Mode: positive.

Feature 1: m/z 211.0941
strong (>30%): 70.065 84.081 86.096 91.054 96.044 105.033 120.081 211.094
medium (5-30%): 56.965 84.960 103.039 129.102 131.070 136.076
By mass alone: 136.076 C8H10NO+, 131.070 C6H11O3+, 129.102 C6H13N2O+, 120.081 C8H10N+, 103.039 C4H7O3+, 70.065 C4H8N+. No formula scored well. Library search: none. Eluted at 80 s.

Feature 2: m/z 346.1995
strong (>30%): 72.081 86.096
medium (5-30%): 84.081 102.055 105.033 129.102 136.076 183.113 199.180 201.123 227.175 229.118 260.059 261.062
By mass alone: 136.076 C8H10NO+, 129.102 C6H13N2O+, 102.055 C4H8NO2+, 86.096 C5H12N+, 84.081 C5H10N+, 72.081 C4H10N+. No formula scored well. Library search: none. Eluted at 82 s.

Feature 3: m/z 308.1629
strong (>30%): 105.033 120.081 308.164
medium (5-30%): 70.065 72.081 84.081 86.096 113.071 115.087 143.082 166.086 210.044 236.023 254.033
By mass alone: 143.082 C6H11N2O2+, 120.081 C8H10N+, 115.087 C5H11N2O+, 113.071 C5H9N2O+, 86.096 C5H12N+, 84.081 C5H10N+, 72.081 C4H10N+, 70.065 C4H8N+. Ranked ion formulas (unconfirmed): C12H26N3O4S+ (85% of fragment height); C20H22NO2+ (53% of fragment height). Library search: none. Eluted at 82 s.

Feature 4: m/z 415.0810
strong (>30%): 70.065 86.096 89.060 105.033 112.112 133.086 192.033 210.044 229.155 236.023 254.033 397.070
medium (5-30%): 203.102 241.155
Mass differences fit H2O to 397.070. By mass alone: 112.112 C7H14N+, 89.060 C4H9O2+, 86.096 C5H12N+, 70.065 C4H8N+. Ranked ion formulas (unconfirmed): C16H19N2O9S+ (91% of fragment height). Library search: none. Eluted at 82 s.

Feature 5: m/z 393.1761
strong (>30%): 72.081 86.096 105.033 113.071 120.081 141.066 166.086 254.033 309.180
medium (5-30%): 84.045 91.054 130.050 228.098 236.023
Likely formula C18H24N4O6 ([M+H]+, ion C18H25N4O6+). Confidence 0.84. Eluted at 83 s.
Annotated peaks: 72.081: C4H10N+ | 84.045: C4H6NO+ | 86.096: C5H12N+ | 91.054: C7H7+ | 105.033: C7H5O+ | 113.071: C5H9N2O+ | 120.081: C8H10N+ | 130.050: C5H8NO3+ | 141.066: C6H9N2O2+ | 166.086: C9H12NO2+ | 228.098: C9H14N3O4+ | 309.180: C16H25N2O4+

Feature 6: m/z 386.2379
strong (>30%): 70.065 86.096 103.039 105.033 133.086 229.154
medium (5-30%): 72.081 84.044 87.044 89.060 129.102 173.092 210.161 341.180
Ion formula C16H36NO9+; adduct and structure open. A better scan would help confirm this. Confidence 0.95. Eluted at 83 s.
Annotated peaks: 87.044: C4H7O2+ | 89.060: C4H9O2+ | 103.039: C4H7O3+ | 105.033: C7H5O+ | 341.180: C14H29O9+

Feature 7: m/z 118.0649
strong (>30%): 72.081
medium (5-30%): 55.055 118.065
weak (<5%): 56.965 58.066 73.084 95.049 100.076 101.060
Ion formula C8H8N+; adduct and structure open. Much of the strong signal is not assigned to this ion. Eluted at 83 s.

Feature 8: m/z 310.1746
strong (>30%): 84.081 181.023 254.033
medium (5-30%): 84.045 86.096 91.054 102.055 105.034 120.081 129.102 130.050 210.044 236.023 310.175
Best ion formula, uncertain: C15H24N3O4+. This spectrum alone may not be enough to confirm it. Confidence 0.52. Eluted at 84 s.
Annotated peaks: 84.045: C4H6NO+ | 84.081: C5H10N+ | 86.096: C5H12N+ | 91.054: C7H7+ | 102.055: C4H8NO2+ | 105.034: C7H5O+ | 120.081: C8H10N+ | 129.102: C6H13N2O+ | 130.050: C5H8NO3+ | 181.023: C7H5N2O4+ | 310.175: precursor
Ranked candidates for C15H23N3O4 [M+H]+: 29% Pro-Pro-Pro, O=C(O)C1CCCN1C(=O)C1CCCN1C(=O)C1CCCN1 | 71% not listed

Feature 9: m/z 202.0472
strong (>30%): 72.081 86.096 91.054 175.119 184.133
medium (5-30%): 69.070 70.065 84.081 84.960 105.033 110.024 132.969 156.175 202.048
Best ion formula, uncertain: C9H9NNaO3+. A better scan would help confirm this. Much of the strong signal is not assigned to this ion. Eluted at 85 s.

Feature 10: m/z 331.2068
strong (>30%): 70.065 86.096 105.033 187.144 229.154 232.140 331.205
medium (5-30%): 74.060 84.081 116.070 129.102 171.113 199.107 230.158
By mass alone: 171.113 C8H15N2O2+, 129.102 C6H13N2O+, 116.070 C5H10NO2+, 86.096 C5H12N+, 84.081 C5H10N+, 74.060 C3H8NO+, 70.065 C4H8N+. No formula scored well. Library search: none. Eluted at 85 s.

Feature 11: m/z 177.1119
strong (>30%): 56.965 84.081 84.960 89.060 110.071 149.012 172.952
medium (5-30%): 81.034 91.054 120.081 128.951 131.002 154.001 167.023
By mass alone: 120.081 C8H10N+, 110.071 C5H8N3+, 89.060 C4H9O2+, 84.081 C5H10N+. No formula scored well. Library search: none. Eluted at 85 s.

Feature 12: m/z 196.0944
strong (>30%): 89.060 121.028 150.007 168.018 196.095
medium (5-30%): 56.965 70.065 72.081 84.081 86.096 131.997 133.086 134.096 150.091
Ion formula C8H15NNaO3+; adduct and structure open. Another ion of the same compound would help confirm this. Much of the strong signal is not assigned to this ion. Eluted at 86 s.

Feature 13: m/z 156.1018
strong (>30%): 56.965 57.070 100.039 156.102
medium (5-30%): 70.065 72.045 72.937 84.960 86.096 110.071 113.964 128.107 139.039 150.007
Likely formula C8H13NO2 ([M+H]+, ion C8H14NO2+). Confidence 0.78. Eluted at 87 s.
Annotated peaks: 57.070: C4H9+ | 70.065: C4H8N+ | 72.045: C3H6NO+ | 86.096: C5H12N+ | 100.039: C4H6NO2+ | 128.107: C7H14NO+ | 156.102: precursor

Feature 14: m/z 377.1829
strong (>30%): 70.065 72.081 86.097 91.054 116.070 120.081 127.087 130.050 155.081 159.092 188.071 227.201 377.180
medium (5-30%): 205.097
Best ion formula, uncertain: C18H25N4O5+. A better scan would help confirm this. Confidence 0.65. Eluted at 88 s.
Annotated peaks: 70.065: C4H8N+ | 72.081: C4H10N+ | 86.097: C5H12N+ | 91.054: C7H7+ | 116.070: C5H10NO2+ | 120.081: C8H10N+ | 127.087: C6H11N2O+ | 130.050: C5H8NO3+ | 155.081: C7H11N2O2+ | 159.092: C10H11N2+ | 188.071: C11H10NO2+ | 205.097: C11H13N2O2+ | 377.180: precursor
Ranked candidates for C18H24N4O5 [M+H]+: 41% Phe-Asn-Pro, NC(=O)CC(NC(=O)C(N)Cc1ccccc1)C(=O)N1CCCC1C(=O)O | 5% Asn-Phe-Pro, NC(=O)CC(N)C(=O)NC(Cc1ccccc1)C(=O)N1CCCC1C(=O)O | 54% not listed

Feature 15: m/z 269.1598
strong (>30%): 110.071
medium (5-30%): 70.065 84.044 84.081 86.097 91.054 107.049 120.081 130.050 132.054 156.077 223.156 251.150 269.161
[M+H]+ of C12H20N4O3; a weak lead is Histidinyl-Isoleucine, CCC(C)C(NC(=O)C(N)Cc1c[nH]cn1)C(=O)O or something close to it. Likely class: Carboxylic acids and derivatives. Confidence 0.52. Eluted at 88 s.
Annotated peaks: 70.065: C4H8N+ | 84.044: C4H6NO+ | 84.081: C5H10N+ | 86.097: C5H12N+ | 91.054: C7H7+ | 107.049: C7H7O+ | 110.071: C5H8N3+ | 120.081: C8H10N+ | 130.050: C5H8NO3+ | 156.077: C6H10N3O2+ | 223.156: C11H19N4O+ | 251.150: C12H19N4O2+ | 269.161: precursor
Ranked candidates for C12H20N4O3 [M+H]+: 52% Histidinyl-Isoleucine, CCC(C)C(NC(=O)C(N)Cc1c[nH]cn1)C(=O)O | 24% Histidinyl-Leucine, CC(C)CC(NC(=O)C(N)Cc1c[nH]cn1)C(=O)O | 24% not listed

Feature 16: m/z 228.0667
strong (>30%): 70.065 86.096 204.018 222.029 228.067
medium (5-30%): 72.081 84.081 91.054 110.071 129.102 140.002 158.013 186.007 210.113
By mass alone: 110.071 C5H8N3+, 91.054 C7H7+, 72.081 C4H10N+, 70.065 C4H8N+. No formula scored well. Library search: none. Eluted at 89 s.

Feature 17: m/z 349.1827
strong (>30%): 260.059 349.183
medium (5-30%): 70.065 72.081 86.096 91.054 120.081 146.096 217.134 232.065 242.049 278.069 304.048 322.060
By mass alone: 146.096 C10H12N+, 120.081 C8H10N+, 91.054 C7H7+, 86.096 C5H12N+, 72.081 C4H10N+, 70.065 C4H8N+. No formula scored well. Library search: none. Eluted at 90 s.

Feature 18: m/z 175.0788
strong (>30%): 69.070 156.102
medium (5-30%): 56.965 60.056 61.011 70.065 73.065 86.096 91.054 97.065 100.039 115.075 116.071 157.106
By mass alone: 115.075 C6H11O2+, 97.065 C6H9O+, 73.065 C4H9O+, 69.070 C5H9+. No formula scored well. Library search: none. Eluted at 90 s.

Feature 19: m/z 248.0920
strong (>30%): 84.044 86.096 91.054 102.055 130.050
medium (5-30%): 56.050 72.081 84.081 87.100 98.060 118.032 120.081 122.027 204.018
Best ion formula, uncertain: C13H14NO4+. A better scan would help confirm this. Confidence 0.77. Eluted at 91 s.
Annotated peaks: 56.050: C3H6N+ | 84.044: C4H6NO+ | 84.081: C5H10N+ | 91.054: C7H7+ | 98.060: C5H8NO+ | 102.055: C4H8NO2+ | 120.081: C8H10N+ | 130.050: C5H8NO3+
Ranked candidates: 16% N-Phenylacetylglutamic acid, O=C(O)CCC(NC(=O)Cc1ccccc1)C(=O)O as [M+H-H2O]+ | 11% 5-oxo-1-(2-phenylacetyl)pyrrolidine-2-carboxylic acid, O=C(O)C1CCC(=O)N1C(=O)Cc1ccccc1 as [M+H]+ | 73% not listed

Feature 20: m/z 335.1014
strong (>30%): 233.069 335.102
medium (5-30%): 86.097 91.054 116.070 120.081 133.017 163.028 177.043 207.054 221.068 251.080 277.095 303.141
Likely metal adduct ion. Confidence 0.61. Eluted at 92 s.

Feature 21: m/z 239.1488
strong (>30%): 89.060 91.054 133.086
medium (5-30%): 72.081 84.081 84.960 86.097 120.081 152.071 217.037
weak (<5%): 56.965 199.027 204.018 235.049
By mass alone: 152.071 C8H10NO2+, 120.081 C8H10N+, 89.060 C4H9O2+, 86.097 C5H12N+, 84.081 C5H10N+, 72.081 C4H10N+. Ranked ion formulas (unconfirmed): C10H23O6+ (44% of fragment height). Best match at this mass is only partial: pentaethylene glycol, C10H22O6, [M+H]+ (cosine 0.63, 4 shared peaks). Eluted at 94 s.

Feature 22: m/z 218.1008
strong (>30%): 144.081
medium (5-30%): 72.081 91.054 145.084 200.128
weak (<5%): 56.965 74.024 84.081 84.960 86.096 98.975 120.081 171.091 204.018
By mass alone: 144.081 C10H10N+, 91.054 C7H7+, 72.081 C4H10N+. No formula scored well. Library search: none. Eluted at 94 s.

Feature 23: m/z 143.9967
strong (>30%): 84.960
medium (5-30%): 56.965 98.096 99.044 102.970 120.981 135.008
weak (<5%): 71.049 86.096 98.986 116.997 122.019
No formula scored well. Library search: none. Eluted at 96 s.

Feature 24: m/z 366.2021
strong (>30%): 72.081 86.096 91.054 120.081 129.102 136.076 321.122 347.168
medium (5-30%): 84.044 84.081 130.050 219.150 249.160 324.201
Likely formula C18H27N3O5 ([M+H]+, ion C18H28N3O5+). Confidence 0.78. Eluted at 97 s.
Annotated peaks: 72.081: C4H10N+ | 84.044: C4H6NO+ | 84.081: C5H10N+ | 86.096: C5H12N+ | 91.054: C7H7+ | 120.081: C8H10N+ | 129.102: C6H13N2O+ | 130.050: C5H8NO3+ | 136.076: C8H10NO+ | 219.150: C13H19N2O+ | 249.160: C14H21N2O2+
Ranked candidates for C18H27N3O5 [M+H]+: 14% Leu-Ser-Phe, CC(C)CC(N)C(=O)NC(CO)C(=O)NC(Cc1ccccc1)C(=O)O | 9% Tyr-Leu-Ala, CC(C)CC(NC(=O)C(N)Cc1ccc(O)cc1)C(=O)NC(C)C(=O)O | 8% Ser-Leu-Phe, CC(C)CC(NC(=O)C(N)CO)C(=O)NC(Cc1ccccc1)C(=O)O | 5% Tyr-Ile-Ala, CCC(C)C(NC(=O)C(N)Cc1ccc(O)cc1)C(=O)NC(C)C(=O)O | 4% Leu-Tyr-Ala, CC(C)CC(N)C(=O)NC(Cc1ccc(O)cc1)C(=O)NC(C)C(=O)O | 60% not listed

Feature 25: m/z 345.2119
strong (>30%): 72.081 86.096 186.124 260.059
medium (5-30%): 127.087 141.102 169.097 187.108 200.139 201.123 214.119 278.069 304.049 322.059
Likely formula C15H28N4O5 ([M+H]+, ion C15H29N4O5+). Confidence 0.90. Eluted at 97 s.
Annotated peaks: 72.081: C4H10N+ | 86.096: C5H12N+ | 127.087: C6H11N2O+ | 141.102: C7H13N2O+ | 169.097: C8H13N2O2+ | 186.124: C8H16N3O2+ | 187.108: C8H15N2O3+ | 200.139: C9H18N3O2+ | 201.123: C9H17N2O3+ | 214.119: C9H16N3O3+

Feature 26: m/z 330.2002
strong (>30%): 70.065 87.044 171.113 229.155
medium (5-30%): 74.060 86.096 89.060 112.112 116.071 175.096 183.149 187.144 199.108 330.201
Likely formula C15H27N3O5 ([M+H]+, ion C15H28N3O5+). Likely class: Carboxylic acids and derivatives. Confidence 0.94. Eluted at 98 s.
Annotated peaks: 70.065: C4H8N+ | 74.060: C3H8NO+ | 86.096: C5H12N+ | 87.044: C4H7O2+ | 89.060: C4H9O2+ | 112.112: C7H14N+ | 116.071: C5H10NO2+ | 171.113: C8H15N2O2+ | 175.096: C8H15O4+ | 183.149: C10H19N2O+ | 187.144: C9H19N2O2+ | 199.108: C9H15N2O3+ | 229.155: C11H21N2O3+ | 330.201: precursor
Ranked candidates for C15H27N3O5 [M+H]+: 27% Thr-Pro-Ile, CCC(C)C(NC(=O)C1CCCN1C(=O)C(N)C(C)O)C(=O)O | 15% Thr-Pro-Leu, CC(C)CC(NC(=O)C1CCCN1C(=O)C(N)C(C)O)C(=O)O | 58% not listed

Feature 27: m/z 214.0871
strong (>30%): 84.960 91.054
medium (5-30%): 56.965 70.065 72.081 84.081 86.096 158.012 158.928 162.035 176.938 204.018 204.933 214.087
Best ion formula, uncertain: C13H12NO2+. A better scan would help confirm this. Eluted at 99 s.

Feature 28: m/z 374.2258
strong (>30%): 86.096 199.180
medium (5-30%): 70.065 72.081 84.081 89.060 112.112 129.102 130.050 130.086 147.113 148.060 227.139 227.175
[M+H]+ of C17H31N3O6; a weak lead is Ile-Ile-Glu, CCC(C)C(N)C(=O)NC(C(=O)NC(CCC(=O)O)C(=O)O)C(C)CC or something close to it. Confidence 0.51. Eluted at 99 s.
Annotated peaks: 70.065: C4H8N+ | 72.081: C4H10N+ | 84.081: C5H10N+ | 86.096: C5H12N+ | 89.060: C4H9O2+ | 112.112: C7H14N+ | 129.102: C6H13N2O+ | 130.050: C5H8NO3+ | 130.086: C6H12NO2+ | 147.113: C6H15N2O2+ | 148.060: C5H10NO4+ | 199.180: C11H23N2O+ | 227.139: C11H19N2O3+ | 227.175: C12H23N2O2+
Ranked candidates for C17H31N3O6 [M+H]+: 16% Ile-Ile-Glu, CCC(C)C(N)C(=O)NC(C(=O)NC(CCC(=O)O)C(=O)O)C(C)CC | 10% Leu-Leu-Glu, CC(C)CC(N)C(=O)NC(CC(C)C)C(=O)NC(CCC(=O)O)C(=O)O | 7% Ile-Leu-Glu, CCC(C)C(N)C(=O)NC(CC(C)C)C(=O)NC(CCC(=O)O)C(=O)O | 5% Leu-Ile-Glu, CCC(C)C(NC(=O)C(N)CC(C)C)C(=O)NC(CCC(=O)O)C(=O)O | 62% not listed

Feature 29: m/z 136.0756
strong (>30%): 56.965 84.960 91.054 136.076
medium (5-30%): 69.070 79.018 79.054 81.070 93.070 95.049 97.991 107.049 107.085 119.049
Ion formula C8H10NO+; adduct and structure open. Eluted at 100 s.

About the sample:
Source: Homo sapiens
Mass spectrometer: Q Exactive
Study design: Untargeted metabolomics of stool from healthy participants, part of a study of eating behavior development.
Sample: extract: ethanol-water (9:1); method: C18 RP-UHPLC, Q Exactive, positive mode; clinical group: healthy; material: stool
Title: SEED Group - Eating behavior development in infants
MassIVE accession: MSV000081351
